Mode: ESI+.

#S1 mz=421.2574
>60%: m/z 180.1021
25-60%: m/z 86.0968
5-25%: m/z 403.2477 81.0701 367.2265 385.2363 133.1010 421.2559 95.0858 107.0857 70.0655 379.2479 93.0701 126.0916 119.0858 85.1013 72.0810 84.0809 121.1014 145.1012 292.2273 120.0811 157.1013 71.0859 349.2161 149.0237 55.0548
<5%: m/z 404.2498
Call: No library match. No formula scored well. Precursor loses H2O to 403.2477, 2 H2O to 385.2363, C2H2O to 379.2479, 3 H2O to 367.2265. By mass alone: 157.1013 C12H13+, 145.1012 C11H13+, 133.1010 C10H13+, 126.0916 C7H12NO+, 121.1014 C9H13+, 120.0811 C8H10N+, 119.0858 C9H11+, 107.0857 C8H11+, 95.0858 C7H11+, 93.0701 C7H9+, 86.0968 C5H12N+, 85.1013 C6H13+, 84.0809 C5H10N+, 81.0701 C6H9+, 72.0810 C4H10N+, 71.0859 C5H11+, 70.0655 C4H8N+, 55.0548 C4H7+. Retention time: 175 s.

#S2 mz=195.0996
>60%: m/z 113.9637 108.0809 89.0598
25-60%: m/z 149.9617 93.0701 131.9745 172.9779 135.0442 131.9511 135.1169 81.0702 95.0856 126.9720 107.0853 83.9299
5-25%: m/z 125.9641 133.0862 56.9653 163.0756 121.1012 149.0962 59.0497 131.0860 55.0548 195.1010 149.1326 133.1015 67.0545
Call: Tentative composition C9H16NaO3+. This spectrum alone may not be enough to confirm it. Some main peaks are unassigned, so the spectrum may be mixed. Retention time: 175 s.

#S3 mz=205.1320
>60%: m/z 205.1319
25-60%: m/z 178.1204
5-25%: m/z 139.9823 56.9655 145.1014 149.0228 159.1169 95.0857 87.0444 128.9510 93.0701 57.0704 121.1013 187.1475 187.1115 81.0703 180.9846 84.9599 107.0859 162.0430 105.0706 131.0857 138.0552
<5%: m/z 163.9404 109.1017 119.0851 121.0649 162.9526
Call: Tentative composition C10H18N2NaO+. A better scan would help confirm this. Retention time: 176 s.

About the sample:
Organism or sample type: Rattus norvegicus
Mass spectrometer: Q Exactive
Material: feces
Dataset: ONR RatStudy
Tags: Sleep Deprivation
Accession: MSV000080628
